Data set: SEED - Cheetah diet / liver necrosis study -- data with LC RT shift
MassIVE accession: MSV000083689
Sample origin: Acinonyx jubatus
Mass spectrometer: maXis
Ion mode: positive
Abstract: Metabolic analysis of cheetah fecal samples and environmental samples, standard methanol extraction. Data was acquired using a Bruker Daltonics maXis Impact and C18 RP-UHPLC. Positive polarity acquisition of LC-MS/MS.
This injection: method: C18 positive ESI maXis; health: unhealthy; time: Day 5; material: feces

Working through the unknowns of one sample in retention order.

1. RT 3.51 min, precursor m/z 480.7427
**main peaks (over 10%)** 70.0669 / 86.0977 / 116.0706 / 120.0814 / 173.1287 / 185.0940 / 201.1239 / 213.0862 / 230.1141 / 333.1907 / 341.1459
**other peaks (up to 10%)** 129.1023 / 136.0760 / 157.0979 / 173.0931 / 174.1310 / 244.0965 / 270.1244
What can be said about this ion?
Low-mass fragments fit 173.1287 C8H17N2O2+, 173.0931 C7H13N2O3+, 157.0979 C7H13N2O2+, 136.0760 C8H10NO+, 129.1023 C6H13N2O+, 120.0814 C8H10N+, 116.0706 C5H10NO2+. No confident formula. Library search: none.

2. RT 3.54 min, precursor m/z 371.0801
**main peaks (over 10%)** 86.0971 / 136.0763 [C8H10NO+] / 164.0703 [C9H10NO2+] / 184.0627 [C11H8N2O+•] / 197.1285 / 205.0177 [C10H6ClN2O+] / 206.0200 / 223.0282 [C10H8ClN2O2+] / 241.0378 [C10H10ClN2O3+]
**other peaks (up to 10%)** 84.0833 / 116.0704 [C5H10NO2+] / 120.0835 / 129.0684 / 129.1025 / 179.1141 / 196.1408 / 224.0317 / 259.0487
Best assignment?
Tentative composition C19H16ClN2O4+. A better scan would help confirm this. Confidence 0.70.

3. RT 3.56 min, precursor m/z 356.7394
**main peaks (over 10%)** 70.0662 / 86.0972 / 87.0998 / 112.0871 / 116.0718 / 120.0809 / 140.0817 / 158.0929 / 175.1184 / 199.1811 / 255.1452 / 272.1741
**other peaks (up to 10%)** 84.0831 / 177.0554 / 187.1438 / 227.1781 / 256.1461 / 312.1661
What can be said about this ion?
Low-mass fragments fit 140.0817 C6H10N3O+, 120.0809 C8H10N+, 112.0871 C5H10N3+, 86.0972 C5H12N+. Often a marker: 120.0809 (phenylalanine immonium), 86.0972 (leucine or isoleucine immonium); isomers are possible. No confident formula. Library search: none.

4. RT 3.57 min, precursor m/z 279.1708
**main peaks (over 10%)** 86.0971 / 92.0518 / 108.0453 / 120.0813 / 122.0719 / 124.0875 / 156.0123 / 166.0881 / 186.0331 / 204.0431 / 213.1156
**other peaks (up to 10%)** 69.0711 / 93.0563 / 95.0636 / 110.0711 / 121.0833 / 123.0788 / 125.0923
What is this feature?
Tentatively H-Ile-Phe, CCC(C)C(N)C(=O)NC(Cc1ccccc1)C(=O)O or a related isomer (C15H22N2O3, [M+H]+).

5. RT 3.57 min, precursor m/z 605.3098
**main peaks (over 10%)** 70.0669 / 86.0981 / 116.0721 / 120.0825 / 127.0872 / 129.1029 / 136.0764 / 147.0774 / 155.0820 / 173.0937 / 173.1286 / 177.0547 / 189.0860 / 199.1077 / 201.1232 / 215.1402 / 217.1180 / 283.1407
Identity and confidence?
Low-mass fragments fit 173.1286 C8H17N2O2+, 155.0820 C7H11N2O2+, 136.0764 C8H10NO+, 129.1029 C6H13N2O+, 127.0872 C6H11N2O+. Often a marker: 136.0764 (tyrosine immonium); isomers are possible. No confident formula. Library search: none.

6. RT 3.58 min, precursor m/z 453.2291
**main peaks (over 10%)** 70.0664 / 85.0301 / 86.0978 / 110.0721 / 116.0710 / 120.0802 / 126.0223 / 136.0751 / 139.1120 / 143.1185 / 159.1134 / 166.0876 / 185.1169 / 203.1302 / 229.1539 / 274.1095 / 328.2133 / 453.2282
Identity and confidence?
Low-mass fragments fit 159.1134 C7H15N2O2+, 143.1185 C7H15N2O+, 139.1120 C9H15O+, 116.0710 C5H10NO2+. No confident formula. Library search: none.

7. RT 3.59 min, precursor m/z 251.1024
**main peaks (over 10%)** 94.0651 [C6H8N+ (*c1ccccc1N)] / 120.0444 [C7H6NO+ (*C(=O)c1ccccc1N)] / 132.0453 [C8H6NO+] / 146.0603 [C9H8NO+] / 174.0545 [C10H8NO2+]
**other peaks (up to 10%)** 88.0403 / 99.0086 [C4H3O3+] / 104.0517 / 118.0663 [C8H8N+] / 128.0500 [C9H6N+] / 136.0754 [C8H10NO+ (*CC(=O)c1ccccc1N)] / 147.0623 / 150.0572 / 175.0577 / 192.0676
What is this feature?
Likely 2-acetamido-4-(2-aminophenyl)-4-oxobutanoic acid, CC(=O)NC(CC(=O)c1ccccc1N)C(=O)O (C12H14N2O4, [M+H]+). Class: Organooxygen compounds. Confidence 0.85.
Structure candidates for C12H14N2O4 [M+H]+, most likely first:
- 85% 2-acetamido-4-(2-aminophenyl)-4-oxobutanoic acid, CC(=O)NC(CC(=O)c1ccccc1N)C(=O)O
- 15% other

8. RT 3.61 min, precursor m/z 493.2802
**main peaks (over 10%)** 70.0671 / 84.0814 [C5H10N+] / 86.0967 [C5H12N+] / 100.0774 / 116.0709 [C5H10NO2+] / 120.0570 [C8H8O+•] / 120.0811 [C8H10N+] / 136.0751 [C6H8N4+•] / 155.1186 [C8H15N2O+] / 169.1348 [C9H17N2O+] / 173.0931 [C7H13N2O3+] / 215.1375 / 229.2023 [C11H25N4O+] / 251.0714 [C16H11O3+] / 265.0858 / 266.0901 / 279.1357 [C14H19N2O4+] / 493.2823 [C28H37N4O4+ (precursor)]
Annotation?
Likely formula C28H36N4O4 ([M+H]+, ion C28H37N4O4+). A better scan would help confirm this. Confidence 0.87.
Structure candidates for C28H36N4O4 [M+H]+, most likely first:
- 22% O=C1C2c3cc(ccc3OC2c2ccc(O)cc2)C2CC(O)=NCCCN1CCCCNCCCN2
- 12% O=C1CC2NCCCNCCCCN(CCCN1)C(=O)C=Cc1ccc(O)c(c1)Oc1ccc2cc1
- 12% O=C1CC2NCCCNCCCCN(CCCN1)C(=O)C1c3c(cccc32)OC1c1ccc(O)cc1
- 54% other

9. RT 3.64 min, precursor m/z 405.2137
**main peaks (over 10%)** 128.1077 [C7H14NO+] / 146.0614 [C9H8NO+] / 159.0922 [C10H11N2+] / 173.1290 [C8H17N2O2+] / 188.0716 [C11H10NO2+] / 189.0751 / 205.0977 [C11H13N2O2+] / 306.1437
**other peaks (up to 10%)** 72.0813 [C4H10N+] / 74.0624 / 130.0660 [C9H8N+] / 132.0808 [C9H10N+] / 138.0925 [C8H12NO+] / 155.1196 / 201.1237 [C9H17N2O3+] / 206.1012 / 245.0927 / 260.1376
What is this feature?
Likely CC(C)C(N)C(=O)NC(C(=O)NC(Cc1c[nH]c2ccccc12)C(=O)O)C(C)O or a close isomer (C20H28N4O5, [M+H]+). Class: Polypeptides. Confidence 0.73.
Structure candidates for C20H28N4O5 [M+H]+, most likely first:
- 73% CC(C)C(N)C(=O)NC(C(=O)NC(Cc1c[nH]c2ccccc12)C(=O)O)C(C)O
- 27% other

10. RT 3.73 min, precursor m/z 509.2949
**main peaks (over 10%)** 70.0666 / 86.0971 [C5H12N+] / 116.0700 / 120.0808 [C8H10N+] / 128.0686 / 129.1023 [C6H13N2O+] / 136.0758 [C8H10NO+] / 173.0932 [C7H13N2O3+] / 187.1441 [C9H19N2O2+] / 188.1465 / 215.1391 [C10H19N2O3+] / 249.1263 [C16H15N3+•] / 295.1662 [C15H23N2O4+] / 429.2471 [C20H35N3O7+•]
**other peaks (up to 10%)** 129.0688 / 183.1499 [C10H19N2O+] / 212.1045 [C9H14N3O3+] / 277.1197 [C14H17N2O4+]
Identity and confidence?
Likely formula C25H40N4O7 ([M+H]+, ion C25H41N4O7+). Confidence 0.84.

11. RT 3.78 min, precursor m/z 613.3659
**main peaks (over 10%)** 86.0972 [C5H12N+] / 129.1021 [C6H13N2O+] / 173.0931 [C7H13N2O3+] / 175.1196 [C6H15N4O2+] / 230.1128 [C7H14N6O3+•] / 613.3661 [C27H49N8O8+ (precursor)]
**other peaks (up to 10%)** 70.0661 [C4H8N+] / 115.0874 [C5H11N2O+] / 116.0706 [C5H10NO2+] / 136.0759 [C8H10NO+] / 157.0945 / 158.0921 [C6H12N3O2+] / 187.1436 / 197.1292 [C10H17N2O2+] / 215.1397 [C10H19N2O3+] / 287.1409 / 326.1703 / 393.2536
Best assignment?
Likely formula C27H48N8O8 ([M+H]+, ion C27H49N8O8+). Class: Polypeptides. A better scan would help confirm this. Confidence 0.86.

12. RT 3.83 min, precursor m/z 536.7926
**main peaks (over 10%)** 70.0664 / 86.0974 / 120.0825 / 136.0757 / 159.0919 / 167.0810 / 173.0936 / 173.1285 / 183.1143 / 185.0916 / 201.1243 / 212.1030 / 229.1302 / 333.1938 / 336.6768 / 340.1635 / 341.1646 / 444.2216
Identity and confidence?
Low-mass fragments fit 159.0919 C10H11N2+, 136.0757 C8H10NO+. Often a marker: 159.0919 (tryptophan immonium), 136.0757 (tyrosine immonium); isomers are possible. No confident formula. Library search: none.

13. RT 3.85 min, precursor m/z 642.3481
**main peaks (over 10%)** 101.0721 [C4H9N2O+] / 129.1029 [C6H13N2O+] / 173.0926 [C7H13N2O3+] / 187.1082 [C8H15N2O3+] / 188.1116 / 189.0884 / 214.1561 [C10H20N3O2+] / 215.1026 [C9H15N2O4+] / 242.1503 [C11H20N3O3+] / 317.1108 [C11H17N4O7+] / 343.1619 / 344.1645 / 456.2443 / 586.3300 / 587.3322 / 621.8436
**other peaks (up to 10%)** 86.0980 / 622.3428
Annotation?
Likely formula C28H47N7O10 ([M+H]+, ion C28H48N7O10+). A better scan would help confirm this. Confidence 0.71.

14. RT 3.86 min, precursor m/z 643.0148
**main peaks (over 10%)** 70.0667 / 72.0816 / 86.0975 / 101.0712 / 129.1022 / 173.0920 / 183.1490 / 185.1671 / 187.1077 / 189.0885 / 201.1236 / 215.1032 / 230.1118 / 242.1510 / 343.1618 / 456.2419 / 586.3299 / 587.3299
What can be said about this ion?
Low-mass fragments fit 173.0920 C7H13N2O3+, 129.1022 C6H13N2O+, 101.0712 C4H9N2O+. No confident formula. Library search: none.

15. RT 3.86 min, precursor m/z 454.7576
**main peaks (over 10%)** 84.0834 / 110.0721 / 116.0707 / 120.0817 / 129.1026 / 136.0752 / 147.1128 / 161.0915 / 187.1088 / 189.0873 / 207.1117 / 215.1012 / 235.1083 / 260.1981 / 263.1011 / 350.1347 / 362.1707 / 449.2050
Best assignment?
Low-mass fragments fit 147.1128 C6H15N2O2+, 129.1026 C6H13N2O+, 116.0707 C5H10NO2+, 110.0721 C5H8N3+. Often a marker: 110.0721 (histidine immonium); isomers are possible. No confident formula. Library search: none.

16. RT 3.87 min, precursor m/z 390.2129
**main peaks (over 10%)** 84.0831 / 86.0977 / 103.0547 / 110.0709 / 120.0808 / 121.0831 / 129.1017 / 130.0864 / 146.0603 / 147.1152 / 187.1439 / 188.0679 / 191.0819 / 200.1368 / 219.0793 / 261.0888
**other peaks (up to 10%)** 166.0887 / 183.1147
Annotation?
Low-mass fragments fit 130.0864 C6H12NO2+, 120.0808 C8H10N+, 103.0547 C8H7+. Often a marker: 120.0808 (phenylalanine immonium); isomers are possible. No confident formula. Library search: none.

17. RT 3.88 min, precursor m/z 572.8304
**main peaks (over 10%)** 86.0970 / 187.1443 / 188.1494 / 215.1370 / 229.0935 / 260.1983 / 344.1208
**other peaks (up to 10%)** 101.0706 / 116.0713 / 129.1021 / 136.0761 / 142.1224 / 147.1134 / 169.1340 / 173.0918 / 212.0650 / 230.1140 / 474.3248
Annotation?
Low-mass fragments fit 169.1340 C9H17N2O+, 147.1134 C6H15N2O2+, 136.0761 C8H10NO+, 116.0713 C5H10NO2+, 86.0970 C5H12N+. No confident formula. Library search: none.

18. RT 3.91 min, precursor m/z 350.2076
**main peaks (over 10%)** 86.0972 [C5H12N+] / 120.0805 [C8H10N+] / 121.0850 / 157.1331 [C8H17N2O+] / 166.0868 [C9H12NO2+]
**other peaks (up to 10%)** 70.0672 / 84.0802 [C5H10N+] / 103.0530 / 107.0484 / 110.0734 / 134.0979 / 158.1375 / 185.1290 [C9H17N2O2+] / 191.1170 / 197.0258 / 266.1729 / 271.0642
Identity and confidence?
Tentatively Ala-Leu-Phe, CC(C)CC(NC(=O)C(C)N)C(=O)NC(Cc1ccccc1)C(=O)O or a related isomer (C18H27N3O4, [M+H]+). Class: Polypeptides. A better scan would help confirm this. Confidence 0.52.
Structure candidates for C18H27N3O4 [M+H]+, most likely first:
- 36% Ala-Leu-Phe, CC(C)CC(NC(=O)C(C)N)C(=O)NC(Cc1ccccc1)C(=O)O
- 4% Ala-Ile-Phe, CCC(C)C(NC(=O)C(C)N)C(=O)NC(Cc1ccccc1)C(=O)O
- 3% Ala-Phe-Leu, CC(C)CC(NC(=O)C(Cc1ccccc1)NC(=O)C(C)N)C(=O)O
- 57% other

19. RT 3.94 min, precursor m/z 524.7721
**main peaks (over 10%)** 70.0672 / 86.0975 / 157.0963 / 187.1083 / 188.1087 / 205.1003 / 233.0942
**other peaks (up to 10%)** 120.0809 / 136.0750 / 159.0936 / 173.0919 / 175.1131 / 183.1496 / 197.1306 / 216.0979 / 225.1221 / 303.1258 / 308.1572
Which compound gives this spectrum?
Low-mass fragments fit 120.0809 C8H10N+. No confident formula. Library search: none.

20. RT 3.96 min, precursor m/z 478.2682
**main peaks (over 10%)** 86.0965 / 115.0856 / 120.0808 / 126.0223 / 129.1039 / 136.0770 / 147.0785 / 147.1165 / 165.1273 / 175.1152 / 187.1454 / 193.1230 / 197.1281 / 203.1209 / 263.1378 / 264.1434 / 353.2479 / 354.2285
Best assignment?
Low-mass fragments fit 120.0808 C8H10N+, 86.0965 C5H12N+. Often a marker: 120.0808 (phenylalanine immonium), 86.0965 (leucine or isoleucine immonium); isomers are possible. No confident formula. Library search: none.

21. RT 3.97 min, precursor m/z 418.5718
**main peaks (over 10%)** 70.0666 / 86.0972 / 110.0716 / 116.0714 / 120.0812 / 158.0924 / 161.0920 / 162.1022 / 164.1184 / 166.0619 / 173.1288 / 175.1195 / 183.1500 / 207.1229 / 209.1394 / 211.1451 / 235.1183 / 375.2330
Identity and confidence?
Low-mass fragments fit 173.1288 C8H17N2O2+, 164.1184 C9H14N3+, 161.0920 C6H13N2O3+, 158.0924 C6H12N3O2+, 120.0812 C8H10N+, 116.0714 C5H10NO2+, 110.0716 C5H8N3+, 86.0972 C5H12N+. Often a marker: 120.0812 (phenylalanine immonium), 110.0716 (histidine immonium), 86.0972 (leucine or isoleucine immonium); isomers are possible. No confident formula. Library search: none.

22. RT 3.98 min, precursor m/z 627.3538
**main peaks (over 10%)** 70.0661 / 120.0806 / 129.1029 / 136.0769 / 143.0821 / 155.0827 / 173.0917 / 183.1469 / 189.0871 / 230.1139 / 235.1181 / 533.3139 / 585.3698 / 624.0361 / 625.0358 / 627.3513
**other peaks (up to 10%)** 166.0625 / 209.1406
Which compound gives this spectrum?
Low-mass fragments fit 143.0821 C6H11N2O2+, 129.1029 C6H13N2O+, 120.0806 C8H10N+. No confident formula. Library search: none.

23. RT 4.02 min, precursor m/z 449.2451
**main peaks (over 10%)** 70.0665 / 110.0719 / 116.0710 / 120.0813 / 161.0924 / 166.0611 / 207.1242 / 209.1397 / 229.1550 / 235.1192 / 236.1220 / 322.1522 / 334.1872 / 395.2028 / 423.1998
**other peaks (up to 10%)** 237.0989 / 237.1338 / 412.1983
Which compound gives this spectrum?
Likely magnesium adduct ion: MgC17H37N4O8+. Confidence 0.81.

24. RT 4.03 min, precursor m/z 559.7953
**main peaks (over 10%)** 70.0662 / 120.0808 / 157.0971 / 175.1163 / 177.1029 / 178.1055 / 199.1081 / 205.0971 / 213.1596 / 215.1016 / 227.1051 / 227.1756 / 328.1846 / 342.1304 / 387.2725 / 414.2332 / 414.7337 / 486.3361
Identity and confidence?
Low-mass fragments fit 120.0808 C8H10N+. Often a marker: 120.0808 (phenylalanine immonium); isomers are possible. No confident formula. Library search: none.

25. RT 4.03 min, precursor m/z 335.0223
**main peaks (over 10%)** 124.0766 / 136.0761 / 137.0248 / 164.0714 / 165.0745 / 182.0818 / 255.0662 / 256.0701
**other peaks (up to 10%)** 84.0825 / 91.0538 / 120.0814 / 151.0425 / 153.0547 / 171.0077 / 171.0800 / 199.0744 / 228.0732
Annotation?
Likely formula C15H10O7S ([M+H]+, ion C15H11O7S+). Much of the strong signal is not assigned to this ion.
